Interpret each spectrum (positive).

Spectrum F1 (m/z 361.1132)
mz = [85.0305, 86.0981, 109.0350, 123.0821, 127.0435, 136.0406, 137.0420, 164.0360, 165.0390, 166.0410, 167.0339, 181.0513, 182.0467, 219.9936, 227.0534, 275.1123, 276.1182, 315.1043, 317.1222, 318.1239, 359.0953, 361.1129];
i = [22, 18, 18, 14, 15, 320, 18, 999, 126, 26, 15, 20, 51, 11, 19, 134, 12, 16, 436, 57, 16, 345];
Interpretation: Ion formula C13H22NaO10+; adduct and structure open. A better scan would help confirm this. Some main peaks are unassigned, so the spectrum may be mixed. Observed at 0.8 min.

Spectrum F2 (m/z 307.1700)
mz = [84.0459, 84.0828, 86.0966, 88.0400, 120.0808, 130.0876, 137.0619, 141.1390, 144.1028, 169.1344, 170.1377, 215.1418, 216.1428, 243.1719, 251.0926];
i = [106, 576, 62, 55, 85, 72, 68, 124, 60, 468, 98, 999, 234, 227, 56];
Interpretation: Small ions: 141.1390 C8H17N2+, 88.0400 C3H6NO2+, 86.0966 C5H12N+, 84.0828 C5H10N+, 84.0459 C4H6NO+. Candidate ion formulas, none certain: C13H27N2O4S+, score 0.33. Observed at 1.2 min.

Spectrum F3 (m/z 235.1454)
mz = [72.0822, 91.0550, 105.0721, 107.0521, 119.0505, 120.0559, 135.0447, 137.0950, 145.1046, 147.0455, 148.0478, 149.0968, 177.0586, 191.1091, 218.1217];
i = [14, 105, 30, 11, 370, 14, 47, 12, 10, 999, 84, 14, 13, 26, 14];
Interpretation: [M+H]+ of C13H18N2O2; best candidate, uncertain: Coumaroyl putrescin, NCCCCNC(=O)C=Cc1ccc(O)cc1. Confidence 0.57. Observed at 1.4 min.
Annotated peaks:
147.0455: C9H7O2+ loss of C4H12N2
135.0447: C8H7O2+ loss of C5H12N2
119.0505: C8H7O+ loss of C5H12N2O
91.0550: C7H7+ loss of C6H12N2O2
Ranked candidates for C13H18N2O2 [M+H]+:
Coumaroyl putrescin, NCCCCNC(=O)C=Cc1ccc(O)cc1, p=0.57
something else, p=0.43

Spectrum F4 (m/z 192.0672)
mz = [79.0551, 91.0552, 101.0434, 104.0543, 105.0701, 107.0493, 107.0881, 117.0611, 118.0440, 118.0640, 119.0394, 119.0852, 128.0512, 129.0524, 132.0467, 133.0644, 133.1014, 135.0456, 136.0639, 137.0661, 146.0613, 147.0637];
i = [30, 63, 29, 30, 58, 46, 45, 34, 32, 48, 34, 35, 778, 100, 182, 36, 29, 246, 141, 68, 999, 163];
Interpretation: [M+H]+ of C10H9NO3, probably (2-oxo-2,3-dihydro-1H-indol-3-yl)acetic acid, O=C(O)CC1C(O)=Nc2ccccc21. Confidence 0.85. Observed at 3.0 min.
Annotated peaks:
146.0613: C9H8NO+ loss of CH2O2
135.0456: C8H7O2+ loss of C2H3NO
132.0467: C8H6NO+ (*C1C(O)=Nc2ccccc21)
128.0512: C9H6N+ loss of CH2O2 + H2O
107.0493: C7H7O+ loss of C3H3NO2
105.0701: C8H9+ loss of C2HNO3
91.0552: C7H7+ benzyl/tropylium
Ranked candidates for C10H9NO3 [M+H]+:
(2-oxo-2,3-dihydro-1H-indol-3-yl)acetic acid, O=C(O)CC1C(O)=Nc2ccccc21, p=0.85
something else, p=0.15

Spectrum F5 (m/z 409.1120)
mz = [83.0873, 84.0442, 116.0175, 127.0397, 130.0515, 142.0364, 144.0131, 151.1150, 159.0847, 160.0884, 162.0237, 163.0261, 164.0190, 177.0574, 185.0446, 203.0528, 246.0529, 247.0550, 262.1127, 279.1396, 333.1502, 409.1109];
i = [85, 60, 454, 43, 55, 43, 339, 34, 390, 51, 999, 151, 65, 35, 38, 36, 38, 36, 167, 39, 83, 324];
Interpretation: Ion formula probably C17H22NaO10+. A better scan would help confirm this. Some main peaks are unassigned, so the spectrum may be mixed. Observed at 3.0 min.

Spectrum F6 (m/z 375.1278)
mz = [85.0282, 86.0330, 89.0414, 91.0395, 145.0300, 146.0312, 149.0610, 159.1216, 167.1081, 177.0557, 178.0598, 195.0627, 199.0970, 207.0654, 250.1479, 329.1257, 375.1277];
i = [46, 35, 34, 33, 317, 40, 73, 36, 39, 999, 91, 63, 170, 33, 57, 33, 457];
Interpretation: Likely formula C14H24O10 ([M+Na]+, ion C14H24NaO10+). Confidence 0.78. Observed at 3.0 min.
Annotated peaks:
375.1277: C14H24NaO10+ (precursor)
199.0970: C8H16NaO4+ loss of C6H8O6
195.0627: C8H12NaO4+ loss of C6H12O6
149.0610: C9H9O2+
145.0300: C9H5O2+

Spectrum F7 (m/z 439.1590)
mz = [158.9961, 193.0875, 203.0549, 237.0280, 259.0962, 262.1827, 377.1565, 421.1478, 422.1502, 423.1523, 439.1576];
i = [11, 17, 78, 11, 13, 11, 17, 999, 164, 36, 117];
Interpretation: Ion formula probably C19H28NaO10+. Confidence 0.65. Observed at 3.1 min.
Annotated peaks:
439.1576: C19H28NaO10+ (precursor)
421.1478: C19H26NaO9+ loss of H2O

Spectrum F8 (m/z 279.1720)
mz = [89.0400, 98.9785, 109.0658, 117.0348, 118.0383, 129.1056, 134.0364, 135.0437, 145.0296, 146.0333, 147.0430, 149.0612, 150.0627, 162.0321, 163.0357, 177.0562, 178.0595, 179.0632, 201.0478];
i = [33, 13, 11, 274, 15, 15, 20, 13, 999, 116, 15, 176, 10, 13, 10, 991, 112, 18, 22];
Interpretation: [M+H]+ of C15H22N2O3, probably Feruloylcadaverine, COc1cc(C=CC(=O)NCCCCCN)ccc1O. Class: Cinnamic acids and derivatives. Confidence 0.72. Observed at 3.1 min.
Annotated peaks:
177.0562: C10H9O3+ feruloyl acylium
149.0612: C9H9O2+ (*C=Cc1ccc(O)c(OC)c1)
145.0296: C9H5O2+ loss of C6H18N2O
117.0348: C8H5O+ loss of C7H18N2O2
Ranked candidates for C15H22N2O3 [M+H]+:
Feruloylcadaverine, COc1cc(C=CC(=O)NCCCCCN)ccc1O, p=0.72
something else, p=0.28

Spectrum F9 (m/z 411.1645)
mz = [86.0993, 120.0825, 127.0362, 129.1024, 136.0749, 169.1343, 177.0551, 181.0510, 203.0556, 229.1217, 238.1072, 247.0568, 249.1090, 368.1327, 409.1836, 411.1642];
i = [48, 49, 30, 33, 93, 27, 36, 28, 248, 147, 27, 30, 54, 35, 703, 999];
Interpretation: Likely formula C18H28O9 ([M+Na]+, ion C18H28NaO9+). Observed at 3.2 min.

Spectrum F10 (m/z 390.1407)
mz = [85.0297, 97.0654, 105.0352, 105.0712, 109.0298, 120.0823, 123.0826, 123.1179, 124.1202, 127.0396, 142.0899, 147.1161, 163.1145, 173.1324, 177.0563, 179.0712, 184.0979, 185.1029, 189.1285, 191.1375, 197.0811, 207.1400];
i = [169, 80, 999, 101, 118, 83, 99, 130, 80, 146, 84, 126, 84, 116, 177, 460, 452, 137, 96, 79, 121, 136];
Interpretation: Ion formula probably C16H24NO10+. Class: Organooxygen compounds. Confidence 0.81. Observed at 3.3 min.
Annotated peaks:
207.1400: C13H19O2+ loss of C3H5NO8
197.0811: C10H13O4+ loss of C6H11NO6
189.1285: C13H17O+
184.0979: C9H14NO3+
179.0712: C10H11O3+
177.0563: C10H9O3+
173.1324: C13H17+
163.1145: C11H15O+
127.0396: C6H7O3+
123.1179: C9H15+
123.0826: C8H11O+
109.0298: C6H5O2+
105.0712: C8H9+
105.0352: C7H5O+
97.0654: C6H9O+
85.0297: C4H5O2+

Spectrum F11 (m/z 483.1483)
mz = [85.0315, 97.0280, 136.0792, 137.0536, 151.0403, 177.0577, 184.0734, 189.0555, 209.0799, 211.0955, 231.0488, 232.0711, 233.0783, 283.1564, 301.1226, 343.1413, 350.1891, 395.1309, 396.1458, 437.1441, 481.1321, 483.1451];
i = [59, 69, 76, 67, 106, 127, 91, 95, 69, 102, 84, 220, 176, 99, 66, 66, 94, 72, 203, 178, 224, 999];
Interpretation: Precursor loses CH2O2 to 437.1441. Candidate ion formulas, none certain: C21H27N2O9S+, score 0.13. Observed at 3.3 min.

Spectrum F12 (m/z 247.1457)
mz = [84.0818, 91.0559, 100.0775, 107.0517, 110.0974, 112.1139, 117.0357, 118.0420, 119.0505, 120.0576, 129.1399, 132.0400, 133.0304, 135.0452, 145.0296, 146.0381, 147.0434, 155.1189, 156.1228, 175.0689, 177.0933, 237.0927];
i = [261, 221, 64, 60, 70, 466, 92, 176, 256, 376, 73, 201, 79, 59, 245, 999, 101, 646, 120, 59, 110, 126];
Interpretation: Candidate ion formulas, none certain: C14H19N2O2+, score 0.60. If C14H19N2O2+: assigned ions: 177.0933 C11H13O2+, 155.1189 C8H15N2O+, 145.0296 C9H5O2+, 135.0452 C8H7O2+, 133.0304 C8H5O2+, 119.0505 C8H7O+, 117.0357 C8H5O+, 112.1139 C7H14N+, 110.0974 C7H12N+, 107.0517 C7H7O+, 100.0775 C5H10NO+, 91.0559 C7H7+, 84.0818 C5H10N+. Observed at 3.5 min.

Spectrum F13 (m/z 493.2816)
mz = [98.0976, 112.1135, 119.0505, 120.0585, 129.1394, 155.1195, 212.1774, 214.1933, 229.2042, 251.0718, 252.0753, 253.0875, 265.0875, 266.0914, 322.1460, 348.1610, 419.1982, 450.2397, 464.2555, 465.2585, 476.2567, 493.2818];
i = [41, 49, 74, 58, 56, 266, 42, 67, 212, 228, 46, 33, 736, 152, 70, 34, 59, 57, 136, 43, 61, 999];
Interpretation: [M+H]+ of C28H36N4O4; a weak lead is O=C1C2c3cc(ccc3OC2c2ccc(O)cc2)C2CC(O)=NCCCN1CCCCNCCCN2 or something close to it. Confidence 0.51. Observed at 3.5 min.
Annotated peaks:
493.2818: C28H37N4O4+ (precursor)
476.2567: C28H34N3O4+ loss of NH3
464.2555: C27H34N3O4+ loss of CH3N
450.2397: C26H32N3O4+ loss of C2H5N
419.1982: C25H27N2O4+ loss of C3H10N2
348.1610: C22H22NO3+ loss of C6H15N3O
322.1460: C20H20NO3+ loss of C8H17N3O
265.0875: C17H13O3+
253.0875: C16H13O3+
251.0718: C16H11O3+
229.2042: C11H25N4O+
214.1933: C11H24N3O+
212.1774: C11H22N3O+
155.1195: C8H15N2O+
129.1394: C7H17N2+
119.0505: C8H7O+
112.1135: C7H14N+
98.0976: C6H12N+
Ranked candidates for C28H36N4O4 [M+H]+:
O=C1C2c3cc(ccc3OC2c2ccc(O)cc2)C2CC(O)=NCCCN1CCCCNCCCN2, p=0.35
O=C1CC2NCCCNCCCCN(CCCN1)C(=O)C=Cc1ccc(O)c(c1)Oc1ccc2cc1, p=0.12
O=C1CC2NCCCNCCCCN(CCCN1)C(=O)C1c3c(cccc32)OC1c1ccc(O)cc1, p=0.11
O=C1CC2NCCCCNCCCN(CCCN1)C(=O)C1c3cc2ccc3OC1c1ccc(O)cc1, p=0.06
something else, p=0.36

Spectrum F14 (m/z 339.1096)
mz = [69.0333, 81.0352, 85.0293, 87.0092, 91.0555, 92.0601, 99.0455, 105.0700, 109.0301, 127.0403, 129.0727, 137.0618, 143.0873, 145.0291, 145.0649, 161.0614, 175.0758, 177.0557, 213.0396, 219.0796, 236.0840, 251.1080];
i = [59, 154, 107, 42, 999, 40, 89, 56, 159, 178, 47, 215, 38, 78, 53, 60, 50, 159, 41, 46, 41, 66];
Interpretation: Ion formula probably C16H19O8+. Confidence 0.63. Observed at 3.6 min.
Annotated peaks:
213.0396: C9H9O6+ loss of C7H10O2
177.0557: C10H9O3+ loss of C6H10O5
175.0758: C11H11O2+ loss of C5H8O6
161.0614: C10H9O2+ loss of C6H10O6
145.0649: C10H9O+ loss of C6H10O7
145.0291: C9H5O2+ loss of C7H14O6
137.0618: C8H9O2+
129.0727: C10H9+
127.0403: C6H7O3+
109.0301: C6H5O2+
105.0700: C8H9+
99.0455: C5H7O2+
91.0555: C7H7+
87.0092: C3H3O3+
85.0293: C4H5O2+
81.0352: C5H5O+
69.0333: C4H5O+

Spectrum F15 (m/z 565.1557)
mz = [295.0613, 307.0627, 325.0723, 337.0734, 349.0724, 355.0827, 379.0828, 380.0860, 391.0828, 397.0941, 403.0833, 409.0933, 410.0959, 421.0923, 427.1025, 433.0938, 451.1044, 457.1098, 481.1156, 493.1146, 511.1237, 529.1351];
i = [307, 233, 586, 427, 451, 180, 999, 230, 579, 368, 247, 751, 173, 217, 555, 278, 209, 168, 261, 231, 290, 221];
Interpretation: Ion formula C26H29O14+; adduct and structure open. Class: Flavonoids. Confidence 1.00. Observed at 3.6 min.
Annotated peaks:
529.1351: C26H25O12+ loss of 2 H2O
511.1237: C26H23O11+ loss of 3 H2O
493.1146: C26H21O10+ loss of H8O4
481.1156: C25H21O10+ loss of CH8O4
451.1044: C24H19O9+ loss of C2H10O5
433.0938: C24H17O8+ loss of C2H12O6
427.1025: C22H19O9+ loss of C4H10O5
421.0923: C23H17O8+ loss of C3H12O6
403.0833: C23H15O7+ loss of C3H14O7
397.0941: C21H17O8+ loss of C5H12O6
355.0827: C19H15O7+
337.0734: C19H13O6+
325.0723: C18H13O6+
307.0627: C18H11O5+
295.0613: C17H11O5+

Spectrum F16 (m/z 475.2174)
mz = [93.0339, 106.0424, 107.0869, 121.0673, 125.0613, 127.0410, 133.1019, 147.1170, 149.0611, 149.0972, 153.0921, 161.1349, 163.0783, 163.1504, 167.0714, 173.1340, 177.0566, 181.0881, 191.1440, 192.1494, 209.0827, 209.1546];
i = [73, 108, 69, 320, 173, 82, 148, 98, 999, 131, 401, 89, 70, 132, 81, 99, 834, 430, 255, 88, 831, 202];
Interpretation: Ion formula probably C22H35O11+. A better scan would help confirm this. Confidence 0.67. Observed at 3.8 min.
Annotated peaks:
209.1546: C13H21O2+
191.1440: C13H19O+
181.0881: C10H13O3+
177.0566: C10H9O3+
173.1340: C13H17+
167.0714: C9H11O3+
163.1504: C12H19+
163.0783: C10H11O2+
161.1349: C12H17+
153.0921: C9H13O2+
149.0972: C10H13O+
149.0611: C9H9O2+
147.1170: C11H15+
133.1019: C10H13+
127.0410: C6H7O3+
125.0613: C7H9O2+
121.0673: C8H9O+
107.0869: C8H11+
93.0339: C6H5O+

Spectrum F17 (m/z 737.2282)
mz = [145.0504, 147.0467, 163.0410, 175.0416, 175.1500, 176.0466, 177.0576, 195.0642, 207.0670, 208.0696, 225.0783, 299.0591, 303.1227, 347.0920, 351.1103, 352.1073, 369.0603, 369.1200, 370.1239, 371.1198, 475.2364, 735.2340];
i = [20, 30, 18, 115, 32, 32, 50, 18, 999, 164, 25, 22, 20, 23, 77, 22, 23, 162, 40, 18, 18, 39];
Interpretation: Likely formula C34H42O19 ([M+H-H2O]+, ion C34H41O18+). Class: Cinnamic acids and derivatives. Confidence 0.92. Observed at 3.8 min.
Annotated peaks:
369.1200: C17H21O9+
351.1103: C17H19O8+
207.0670: C11H11O4+
177.0576: C10H9O3+
175.0416: C10H7O3+
Ranked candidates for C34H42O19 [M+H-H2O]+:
1,2-Disinapoylgentiobiose, COc1cc(C=CC(=O)OC2OC(COC3OC(CO)C(O)C(O)C3O)C(O)C(O)C2OC(=O)C=Cc2cc(OC)c(O)c(OC)c2)cc(OC)c1O, p=0.06
3',6-Disinapoylsucrose, COc1cc(C=CC(=O)OCC2OC(OC3(CO)OC(CO)C(O)C3OC(=O)C=Cc3cc(OC)c(O)c(OC)c3)C(O)C(O)C2O)cc(OC)c1O, p=0.06
COc1cc(C=CC(=O)OCC2OC(CO)(OC3OC(CO)C(O)C(OC(=O)C=Cc4cc(OC)c(O)c(OC)c4)C3O)C(O)C2O)cc(OC)c1O, p=0.03
something else, p=0.85

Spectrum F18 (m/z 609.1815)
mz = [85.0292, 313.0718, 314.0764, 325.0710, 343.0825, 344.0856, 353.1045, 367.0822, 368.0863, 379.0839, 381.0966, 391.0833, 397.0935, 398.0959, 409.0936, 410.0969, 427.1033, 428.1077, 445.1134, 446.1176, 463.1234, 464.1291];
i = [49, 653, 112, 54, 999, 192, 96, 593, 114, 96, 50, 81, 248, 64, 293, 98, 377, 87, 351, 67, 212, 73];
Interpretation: [M+H]+ of C28H32O15; a weak lead is Diosmetin 8-C-(2''-rhamnosylglucoside), COc1ccc(-c2cc(=O)c3c(O)cc(O)c(C4OC(CO)C(O)C(O)C4OC4OC(C)C(O)C(O)C4O)c3o2)cc1O or something close to it. Confidence 0.52. Observed at 3.8 min.
Annotated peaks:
463.1234: C22H23O11+ loss of C6H10O4
445.1134: C22H21O10+ loss of C6H12O5
427.1033: C22H19O9+ loss of C6H14O6
397.0935: C21H17O8+
381.0966: C21H17O7+
367.0822: C20H15O7+
353.1045: C20H17O6+
343.0825: C18H15O7+
313.0718: C17H13O6+
85.0292: C4H5O2+

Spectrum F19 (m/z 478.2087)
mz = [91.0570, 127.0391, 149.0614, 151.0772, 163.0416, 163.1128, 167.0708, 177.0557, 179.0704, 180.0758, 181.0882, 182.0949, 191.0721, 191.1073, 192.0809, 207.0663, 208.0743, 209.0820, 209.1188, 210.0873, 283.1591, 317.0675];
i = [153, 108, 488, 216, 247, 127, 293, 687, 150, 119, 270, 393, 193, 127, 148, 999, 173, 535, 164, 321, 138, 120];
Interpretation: Ion formula probably C24H32NO9+. Confidence 0.58. Observed at 3.9 min.
Annotated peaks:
317.0675: C16H13O7+ loss of C8H19NO2
209.1188: C12H17O3+
207.0663: C11H11O4+
192.0809: C14H10N+
191.1073: C12H15O2+
191.0721: C11H11O3+
181.0882: C10H13O3+
179.0704: C10H11O3+
177.0557: C10H9O3+
167.0708: C9H11O3+
163.1128: C11H15O+
163.0416: C9H7O3+
151.0772: C9H11O2+
149.0614: C9H9O2+
127.0391: C6H7O3+
Ranked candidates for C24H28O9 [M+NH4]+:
COc1cc(C(=O)C(C)Oc2c(OC)cc(C=CCO)cc2OC)cc(OC)c1OC(C)=O (in silico), p=0.06
COc1cc(C(OC(C)=O)C(C)Oc2c(OC)cc(C=CC=O)cc2OC)cc(OC)c1O (in silico), p=0.04
something else, p=0.90

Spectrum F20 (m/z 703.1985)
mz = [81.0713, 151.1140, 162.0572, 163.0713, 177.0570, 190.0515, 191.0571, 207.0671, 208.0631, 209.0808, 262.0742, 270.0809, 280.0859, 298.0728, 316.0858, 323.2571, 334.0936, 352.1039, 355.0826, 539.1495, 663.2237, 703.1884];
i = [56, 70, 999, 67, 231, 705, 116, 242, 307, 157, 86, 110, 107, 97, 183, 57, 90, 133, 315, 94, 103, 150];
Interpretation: Small ions: 81.0713 C6H9+. Observed at 4.0 min.

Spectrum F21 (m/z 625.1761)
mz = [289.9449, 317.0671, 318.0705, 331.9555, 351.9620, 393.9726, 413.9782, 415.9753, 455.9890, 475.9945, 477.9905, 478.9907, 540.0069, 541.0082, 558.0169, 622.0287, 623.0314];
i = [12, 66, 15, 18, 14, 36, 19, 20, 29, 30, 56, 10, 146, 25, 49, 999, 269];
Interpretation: Ion formula C28H33O16+; adduct and structure open. Some main peaks are unassigned, so the spectrum may be mixed. Observed at 4.0 min.

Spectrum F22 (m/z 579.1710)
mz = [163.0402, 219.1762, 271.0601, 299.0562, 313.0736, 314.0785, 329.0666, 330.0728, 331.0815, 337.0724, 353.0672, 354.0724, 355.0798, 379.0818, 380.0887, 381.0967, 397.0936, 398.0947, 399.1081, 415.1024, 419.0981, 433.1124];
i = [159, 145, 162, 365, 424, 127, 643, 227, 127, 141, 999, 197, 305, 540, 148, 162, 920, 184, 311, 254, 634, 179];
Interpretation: [M+H]+ of C27H30O14; a weak lead is CC1OC(OC2C(c3c(O)cc4oc(-c5ccc(O)c(O)c5)cc(=O)c4c3O)OC(C)C(O)C2O)C(O)C(O)C1O or something close to it. Class: Flavonoids. Confidence 0.51. Observed at 4.0 min.
Annotated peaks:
419.0981: C20H19O10+ loss of C7H12O4
415.1024: C21H19O9+ loss of C6H12O5
399.1081: C21H19O8+ loss of C6H12O6
397.0936: C21H17O8+ loss of C6H14O6
381.0967: C21H17O7+ loss of C6H14O7
353.0672: C19H13O7+
337.0724: C19H13O6+
331.0815: C17H15O7+
329.0666: C17H13O7+
313.0736: C17H13O6+
299.0562: C16H11O6+
271.0601: C15H11O5+
219.1762: C15H23O+
163.0402: C9H7O3+
Ranked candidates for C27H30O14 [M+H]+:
CC1OC(OC2C(c3c(O)cc4oc(-c5ccc(O)c(O)c5)cc(=O)c4c3O)OC(C)C(O)C2O)C(O)C(O)C1O, p=0.10
something else, p=0.90

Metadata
Source given for the study: food metagenome
Instrument: maXis
Material: food and beverage
Extract: ethanol
Method: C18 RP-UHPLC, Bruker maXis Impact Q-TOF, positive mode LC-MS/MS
Project: Global Foodomics dataset 3500
Tags: food
